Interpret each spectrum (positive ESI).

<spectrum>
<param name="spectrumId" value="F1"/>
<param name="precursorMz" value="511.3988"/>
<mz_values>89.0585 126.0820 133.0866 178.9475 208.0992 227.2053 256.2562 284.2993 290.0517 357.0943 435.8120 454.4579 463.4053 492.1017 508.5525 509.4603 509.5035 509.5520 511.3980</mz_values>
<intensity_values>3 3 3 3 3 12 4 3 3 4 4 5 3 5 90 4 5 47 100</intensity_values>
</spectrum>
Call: Tentative composition C28H56NaO6+. A better scan would help confirm this. Much of the strong signal is not assigned to this ion. It comes off at 8.7 min.

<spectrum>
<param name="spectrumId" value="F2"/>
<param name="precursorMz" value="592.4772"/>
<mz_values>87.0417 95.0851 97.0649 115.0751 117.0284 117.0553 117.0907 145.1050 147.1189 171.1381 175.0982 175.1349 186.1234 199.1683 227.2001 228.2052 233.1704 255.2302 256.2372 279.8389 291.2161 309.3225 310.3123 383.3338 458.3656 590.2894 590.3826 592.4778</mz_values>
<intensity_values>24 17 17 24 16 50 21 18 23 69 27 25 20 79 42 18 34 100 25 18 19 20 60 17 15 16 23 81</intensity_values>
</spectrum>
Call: Tentative composition C32H66NO8+. A better scan would help confirm this. It comes off at 8.7 min.

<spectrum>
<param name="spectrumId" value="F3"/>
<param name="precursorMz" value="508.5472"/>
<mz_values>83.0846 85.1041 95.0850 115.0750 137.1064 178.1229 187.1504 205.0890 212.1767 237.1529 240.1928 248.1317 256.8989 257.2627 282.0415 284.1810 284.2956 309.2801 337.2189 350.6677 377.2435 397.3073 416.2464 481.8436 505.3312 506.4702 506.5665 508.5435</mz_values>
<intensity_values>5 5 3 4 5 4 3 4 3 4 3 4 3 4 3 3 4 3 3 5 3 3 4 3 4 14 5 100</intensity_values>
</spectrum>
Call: Tentative composition C34H70NO+. A better scan would help confirm this. It comes off at 8.7 min.

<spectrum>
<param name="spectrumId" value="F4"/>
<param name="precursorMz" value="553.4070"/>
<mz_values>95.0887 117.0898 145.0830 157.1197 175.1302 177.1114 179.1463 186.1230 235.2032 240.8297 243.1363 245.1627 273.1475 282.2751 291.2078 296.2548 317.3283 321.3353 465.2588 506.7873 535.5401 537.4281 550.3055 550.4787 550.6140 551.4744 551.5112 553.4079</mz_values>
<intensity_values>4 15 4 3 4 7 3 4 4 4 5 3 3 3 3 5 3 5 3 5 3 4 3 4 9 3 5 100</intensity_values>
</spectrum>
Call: Tentative composition C30H58NaO7+. A better scan would help confirm this. It comes off at 8.7 min.

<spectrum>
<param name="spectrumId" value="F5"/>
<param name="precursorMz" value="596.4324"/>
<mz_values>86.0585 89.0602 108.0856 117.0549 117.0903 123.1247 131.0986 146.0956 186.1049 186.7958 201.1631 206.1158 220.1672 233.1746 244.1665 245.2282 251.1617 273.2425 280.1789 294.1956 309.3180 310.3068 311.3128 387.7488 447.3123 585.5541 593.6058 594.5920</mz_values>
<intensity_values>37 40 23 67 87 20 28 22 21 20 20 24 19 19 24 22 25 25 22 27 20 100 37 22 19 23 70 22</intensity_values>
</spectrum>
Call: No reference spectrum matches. No formula scored well. Low-mass fragments fit 146.0956 C10H12N+, 117.0549 C5H9O3+, 89.0602 C4H9O2+. Possible markers: 89.0602 (polyethylene glycol unit). It comes off at 8.7 min.

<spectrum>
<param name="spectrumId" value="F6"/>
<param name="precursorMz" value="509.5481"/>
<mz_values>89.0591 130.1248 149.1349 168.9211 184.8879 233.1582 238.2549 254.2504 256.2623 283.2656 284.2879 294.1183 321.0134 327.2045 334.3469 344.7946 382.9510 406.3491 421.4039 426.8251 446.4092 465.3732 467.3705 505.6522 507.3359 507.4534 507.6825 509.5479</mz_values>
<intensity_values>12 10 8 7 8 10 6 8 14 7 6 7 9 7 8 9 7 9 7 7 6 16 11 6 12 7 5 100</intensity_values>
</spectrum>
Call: Tentative composition C34H70NO+. What was isolated is the M+1 isotope of that ion. It comes off at 8.8 min.

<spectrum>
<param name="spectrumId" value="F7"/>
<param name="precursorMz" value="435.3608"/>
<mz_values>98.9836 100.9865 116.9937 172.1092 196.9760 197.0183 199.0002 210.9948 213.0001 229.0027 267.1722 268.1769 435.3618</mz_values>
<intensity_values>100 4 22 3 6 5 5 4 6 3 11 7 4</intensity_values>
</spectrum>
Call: Tentatively Tris(2-ethylhexyl)phosphate, CCCCC(CC)COP(=O)(OCC(CC)CCCC)OCC(CC)CCCC (C24H51O4P, [M+H]+). Estimated probability 0.65. It comes off at 8.8 min.
Assigned peaks: 98.9836 H4O4P+ | 267.1722 C12H28O4P+ | 435.3618 C24H52O4P+ precursor
Candidates for C24H51O4P [M+H]+, with the chance of each: Tris(2-ethylhexyl)phosphate, CCCCC(CC)COP(=O)(OCC(CC)CCCC)OCC(CC)CCCC (65%) | dodecyl dihexyl phosphate, CCCCCCCCCCCCOP(=O)(OCCCCCC)OCCCCCC (5%) | not listed (30%)

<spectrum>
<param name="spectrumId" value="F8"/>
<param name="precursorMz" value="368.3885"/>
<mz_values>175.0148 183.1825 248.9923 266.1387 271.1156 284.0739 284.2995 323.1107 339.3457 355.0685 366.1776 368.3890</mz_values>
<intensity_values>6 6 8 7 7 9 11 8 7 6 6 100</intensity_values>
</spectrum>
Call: Tentative composition C24H50NO+. A better scan would help confirm this. It comes off at 8.9 min.

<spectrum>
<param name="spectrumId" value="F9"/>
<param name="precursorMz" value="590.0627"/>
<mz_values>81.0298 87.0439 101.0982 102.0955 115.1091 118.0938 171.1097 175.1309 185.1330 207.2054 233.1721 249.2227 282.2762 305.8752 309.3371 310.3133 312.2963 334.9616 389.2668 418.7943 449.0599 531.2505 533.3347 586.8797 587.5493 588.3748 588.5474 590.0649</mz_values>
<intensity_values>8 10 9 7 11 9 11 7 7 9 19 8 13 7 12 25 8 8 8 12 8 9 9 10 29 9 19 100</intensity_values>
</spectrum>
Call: Likely inorganic or metal-containing ion. A better scan would help confirm this. Estimated probability 0.57. It comes off at 8.9 min.

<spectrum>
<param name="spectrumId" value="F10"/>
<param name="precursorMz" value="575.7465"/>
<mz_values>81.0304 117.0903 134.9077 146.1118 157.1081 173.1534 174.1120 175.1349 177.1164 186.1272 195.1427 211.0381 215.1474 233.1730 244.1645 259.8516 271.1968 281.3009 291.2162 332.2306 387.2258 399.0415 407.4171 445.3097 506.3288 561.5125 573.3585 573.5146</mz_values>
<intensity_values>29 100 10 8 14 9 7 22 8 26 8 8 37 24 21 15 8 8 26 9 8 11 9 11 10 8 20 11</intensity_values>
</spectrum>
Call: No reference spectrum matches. No formula scored well. Low-mass fragments fit 173.1534 C10H21O2+. It comes off at 8.9 min.

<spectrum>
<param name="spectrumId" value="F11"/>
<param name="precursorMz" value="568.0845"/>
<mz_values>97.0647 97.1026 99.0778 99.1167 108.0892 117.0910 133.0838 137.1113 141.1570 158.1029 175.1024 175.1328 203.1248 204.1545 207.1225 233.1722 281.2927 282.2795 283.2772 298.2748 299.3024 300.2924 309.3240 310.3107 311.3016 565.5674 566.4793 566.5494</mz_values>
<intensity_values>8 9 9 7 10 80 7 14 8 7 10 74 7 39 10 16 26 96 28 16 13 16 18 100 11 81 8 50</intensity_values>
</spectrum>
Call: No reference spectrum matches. No formula scored well. Low-mass fragments fit 117.0910 C6H13O2+, 99.1167 C7H15+, 97.0647 C6H9O+. It comes off at 8.9 min.

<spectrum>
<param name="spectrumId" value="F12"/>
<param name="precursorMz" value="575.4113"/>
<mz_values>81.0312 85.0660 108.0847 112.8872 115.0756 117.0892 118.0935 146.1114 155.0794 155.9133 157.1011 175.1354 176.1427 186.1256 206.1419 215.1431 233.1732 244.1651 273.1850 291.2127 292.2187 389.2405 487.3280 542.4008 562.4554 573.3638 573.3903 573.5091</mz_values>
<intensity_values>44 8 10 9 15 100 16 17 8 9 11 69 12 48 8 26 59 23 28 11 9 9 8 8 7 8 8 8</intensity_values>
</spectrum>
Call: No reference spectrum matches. No formula scored well. Low-mass fragments fit 157.1011 C12H13+, 115.0756 C6H11O2+. It comes off at 9.0 min.

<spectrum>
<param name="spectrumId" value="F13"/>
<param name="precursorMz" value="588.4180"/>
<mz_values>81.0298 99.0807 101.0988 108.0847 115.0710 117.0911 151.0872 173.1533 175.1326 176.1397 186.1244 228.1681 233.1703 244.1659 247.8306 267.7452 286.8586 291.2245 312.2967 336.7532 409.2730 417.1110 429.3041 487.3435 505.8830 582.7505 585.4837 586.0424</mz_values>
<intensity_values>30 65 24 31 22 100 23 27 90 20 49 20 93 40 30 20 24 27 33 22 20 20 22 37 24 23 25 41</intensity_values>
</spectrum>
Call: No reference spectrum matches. No formula scored well. Low-mass fragments fit 173.1533 C10H21O2+, 117.0911 C6H13O2+, 99.0807 C6H11O+. It comes off at 9.0 min.

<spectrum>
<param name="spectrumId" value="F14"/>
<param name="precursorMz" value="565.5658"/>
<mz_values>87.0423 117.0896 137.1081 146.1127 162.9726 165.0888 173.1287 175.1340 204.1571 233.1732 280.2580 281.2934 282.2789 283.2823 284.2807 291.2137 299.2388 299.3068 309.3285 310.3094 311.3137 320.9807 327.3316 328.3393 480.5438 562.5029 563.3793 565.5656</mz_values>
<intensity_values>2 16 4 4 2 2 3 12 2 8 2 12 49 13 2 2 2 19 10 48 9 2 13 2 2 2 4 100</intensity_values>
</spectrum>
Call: Tentative composition C36H73N2O2+. A better scan would help confirm this. Estimated probability 0.88. It comes off at 9.0 min.
Assigned peaks: 173.1287 C8H17N2O2+ | 175.1340 C12H17N+• | 281.2934 C18H37N2+ | 282.2789 C18H36NO+ | 310.3094 C20H40NO+ | 565.5656 C36H73N2O2+ precursor
Candidates for C36H72N2O2 [M+H]+, with the chance of each: N-[2-(hexadecanoylamino)ethyl]octadecanamide, CCCCCCCCCCCCCCCCCC(=O)NCCNC(=O)CCCCCCCCCCCCCCC (24%) | N-[4-(hexadecanoylamino)butyl]hexadecanamide, CCCCCCCCCCCCCCCC(=O)NCCCCNC(=O)CCCCCCCCCCCCCCC (7%) | 2-[1-(octadecanoylamino)ethyl]hexadecanamide, CCCCCCCCCCCCCCCCCC(=O)NC(C)C(CCCCCCCCCCCCCC)C(N)=O (3%) | not listed (66%)

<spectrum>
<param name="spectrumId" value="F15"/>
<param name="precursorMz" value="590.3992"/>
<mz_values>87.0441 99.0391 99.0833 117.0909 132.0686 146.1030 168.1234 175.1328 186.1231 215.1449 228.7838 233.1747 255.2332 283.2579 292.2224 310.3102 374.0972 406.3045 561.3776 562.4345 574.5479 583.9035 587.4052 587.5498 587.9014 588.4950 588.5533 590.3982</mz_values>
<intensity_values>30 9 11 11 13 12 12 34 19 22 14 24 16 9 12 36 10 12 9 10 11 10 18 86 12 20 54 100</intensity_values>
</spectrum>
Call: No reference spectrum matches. No formula scored well. Low-mass fragments fit 168.1234 C7H14N5+, 117.0909 C6H13O2+, 87.0441 C4H7O2+. It comes off at 9.0 min.

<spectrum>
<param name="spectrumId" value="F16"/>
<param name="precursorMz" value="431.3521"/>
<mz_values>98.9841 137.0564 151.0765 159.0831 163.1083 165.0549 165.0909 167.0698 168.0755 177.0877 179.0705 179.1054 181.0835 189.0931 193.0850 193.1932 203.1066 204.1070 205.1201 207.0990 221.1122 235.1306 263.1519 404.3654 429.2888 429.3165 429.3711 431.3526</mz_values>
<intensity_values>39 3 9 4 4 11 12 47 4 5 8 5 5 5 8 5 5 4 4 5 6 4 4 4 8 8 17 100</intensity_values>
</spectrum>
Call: Tentative composition C28H47O3+. A better scan would help confirm this. It comes off at 9.1 min.

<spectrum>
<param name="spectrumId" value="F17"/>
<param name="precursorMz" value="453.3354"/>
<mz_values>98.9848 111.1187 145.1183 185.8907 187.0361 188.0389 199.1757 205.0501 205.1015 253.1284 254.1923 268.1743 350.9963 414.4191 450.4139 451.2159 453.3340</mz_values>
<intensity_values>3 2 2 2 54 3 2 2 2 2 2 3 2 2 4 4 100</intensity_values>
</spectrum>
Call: The ion is C30H45O3+. A better scan would help confirm this. It comes off at 9.1 min.

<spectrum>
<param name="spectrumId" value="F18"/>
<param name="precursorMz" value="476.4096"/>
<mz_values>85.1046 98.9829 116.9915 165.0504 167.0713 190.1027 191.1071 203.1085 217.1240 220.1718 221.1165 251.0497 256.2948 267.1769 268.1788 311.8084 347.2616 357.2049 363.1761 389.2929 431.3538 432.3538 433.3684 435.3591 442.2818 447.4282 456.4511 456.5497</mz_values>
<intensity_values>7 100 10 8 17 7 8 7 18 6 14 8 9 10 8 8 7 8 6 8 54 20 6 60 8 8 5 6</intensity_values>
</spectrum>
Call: Tentative composition C30H54NO3+. Much of the strong signal is not assigned to this ion. It comes off at 9.1 min.

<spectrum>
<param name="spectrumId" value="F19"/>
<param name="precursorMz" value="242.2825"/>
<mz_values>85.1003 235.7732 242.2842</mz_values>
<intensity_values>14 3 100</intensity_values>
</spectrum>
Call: Tentative composition C16H36N+. A better scan would help confirm this. Estimated probability 0.86. It comes off at 9.1 min.
Assigned peaks: 85.1003 C6H13+ | 242.2842 C16H36N+ precursor

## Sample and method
Organism or sample type: Homo sapiens
Acquired on: maXis impact HD
Study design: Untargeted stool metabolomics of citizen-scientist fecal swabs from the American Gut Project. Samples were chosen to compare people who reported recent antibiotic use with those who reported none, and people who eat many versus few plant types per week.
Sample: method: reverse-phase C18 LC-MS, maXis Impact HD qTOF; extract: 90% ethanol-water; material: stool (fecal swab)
Dataset: American Gut Phase 1 - Metabolomics
